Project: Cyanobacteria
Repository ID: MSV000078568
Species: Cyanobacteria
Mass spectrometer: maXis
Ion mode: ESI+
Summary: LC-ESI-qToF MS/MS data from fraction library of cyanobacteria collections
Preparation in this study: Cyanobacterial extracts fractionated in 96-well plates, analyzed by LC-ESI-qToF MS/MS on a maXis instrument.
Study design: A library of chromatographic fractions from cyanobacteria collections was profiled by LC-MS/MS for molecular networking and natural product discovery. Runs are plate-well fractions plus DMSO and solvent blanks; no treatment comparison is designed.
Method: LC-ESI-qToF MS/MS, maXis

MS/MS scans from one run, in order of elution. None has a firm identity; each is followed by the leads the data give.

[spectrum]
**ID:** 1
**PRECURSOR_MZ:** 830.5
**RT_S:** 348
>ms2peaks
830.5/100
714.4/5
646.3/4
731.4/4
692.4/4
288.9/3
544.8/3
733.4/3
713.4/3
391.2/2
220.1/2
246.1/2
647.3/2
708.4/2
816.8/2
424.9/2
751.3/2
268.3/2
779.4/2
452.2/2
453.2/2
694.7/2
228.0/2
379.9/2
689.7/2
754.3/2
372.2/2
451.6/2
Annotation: Ion C44H65N5NaO9+, likely [M+Na]+ of C44H65N5O9; structure open. Another ion of the same compound would help confirm this. Confidence 0.78.

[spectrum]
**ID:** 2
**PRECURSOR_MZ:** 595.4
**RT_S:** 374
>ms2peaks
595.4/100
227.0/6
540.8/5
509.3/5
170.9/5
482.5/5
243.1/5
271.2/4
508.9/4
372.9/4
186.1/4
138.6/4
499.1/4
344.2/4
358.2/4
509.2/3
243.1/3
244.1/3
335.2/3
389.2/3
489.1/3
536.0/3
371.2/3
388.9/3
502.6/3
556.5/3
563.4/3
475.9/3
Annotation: Tentative composition C31H56NaO9+. Another ion of the same compound would help confirm this.

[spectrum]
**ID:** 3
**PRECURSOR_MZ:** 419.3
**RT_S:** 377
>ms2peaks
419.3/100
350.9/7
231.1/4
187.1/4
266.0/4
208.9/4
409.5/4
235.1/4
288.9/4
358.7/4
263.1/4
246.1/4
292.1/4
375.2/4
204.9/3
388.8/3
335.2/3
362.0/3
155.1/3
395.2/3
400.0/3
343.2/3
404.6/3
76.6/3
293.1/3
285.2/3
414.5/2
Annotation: Tentative composition C23H40NaO5+. Another ion of the same compound would help confirm this.

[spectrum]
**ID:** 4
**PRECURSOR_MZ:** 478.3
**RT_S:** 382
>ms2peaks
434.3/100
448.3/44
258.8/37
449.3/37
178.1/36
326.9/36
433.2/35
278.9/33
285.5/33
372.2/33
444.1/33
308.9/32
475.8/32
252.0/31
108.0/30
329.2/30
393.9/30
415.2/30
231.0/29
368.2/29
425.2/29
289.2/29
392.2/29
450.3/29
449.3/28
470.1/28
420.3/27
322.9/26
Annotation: Tentative composition C33H40N3+. A better scan would help confirm this.

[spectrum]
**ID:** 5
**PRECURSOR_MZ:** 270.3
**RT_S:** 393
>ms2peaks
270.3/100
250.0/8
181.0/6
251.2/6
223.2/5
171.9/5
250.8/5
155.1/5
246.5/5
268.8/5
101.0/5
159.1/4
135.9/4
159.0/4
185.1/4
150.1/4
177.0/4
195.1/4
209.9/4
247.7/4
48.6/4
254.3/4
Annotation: Tentative composition C18H40N+. A better scan would help confirm this.

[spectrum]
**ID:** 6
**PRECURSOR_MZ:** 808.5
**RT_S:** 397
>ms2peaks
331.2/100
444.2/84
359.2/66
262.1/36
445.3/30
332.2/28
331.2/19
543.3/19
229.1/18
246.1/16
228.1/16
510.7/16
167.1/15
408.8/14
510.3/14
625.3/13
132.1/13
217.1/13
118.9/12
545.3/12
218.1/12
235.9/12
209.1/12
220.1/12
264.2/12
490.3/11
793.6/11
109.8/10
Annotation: Ion C44H66N5O9+, likely [M+H]+ of C44H65N5O9; structure open. A better scan would help confirm this. Confidence 0.73.
Ranked candidates for C44H65N5O9 [M+H]+: Viequeamide b, C#CCCCC1OC(=O)C(C(C)C)NC(=O)C(C)N(C)C(=O)C2CCCN2C(=O)C(Cc2ccccc2)OC(=O)C(C(C)C)N(C)C(=O)C(C(C)C)NC(=O)C1(C)C: 18%; none of these: 82%

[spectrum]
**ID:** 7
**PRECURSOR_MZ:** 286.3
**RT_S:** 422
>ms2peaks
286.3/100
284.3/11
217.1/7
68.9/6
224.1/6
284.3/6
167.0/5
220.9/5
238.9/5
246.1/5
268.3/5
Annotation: Ion formula C18H40NO+; adduct and structure open. A better scan would help confirm this.

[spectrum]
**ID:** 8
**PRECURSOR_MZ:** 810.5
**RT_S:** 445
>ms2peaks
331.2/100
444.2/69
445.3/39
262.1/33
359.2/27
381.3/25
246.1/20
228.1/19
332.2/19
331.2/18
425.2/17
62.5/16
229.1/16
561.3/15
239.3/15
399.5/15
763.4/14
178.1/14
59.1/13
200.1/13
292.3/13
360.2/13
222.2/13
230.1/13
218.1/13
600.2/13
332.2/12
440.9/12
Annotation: Tentative composition C44H68N5O9+. A better scan would help confirm this. Confidence 0.53.
Ranked candidates for C44H67N5O9 [M+H]+: Pitipeptolide B, C=CCCCC1OC(=O)CNC(=O)C(C(C)CC)NC(=O)C2CCCN2C(=O)C(C(C)CC)OC(=O)C(Cc2ccccc2)N(C)C(=O)C(C(C)C)NC(=O)C1(C)C: 32%; none of these: 68%
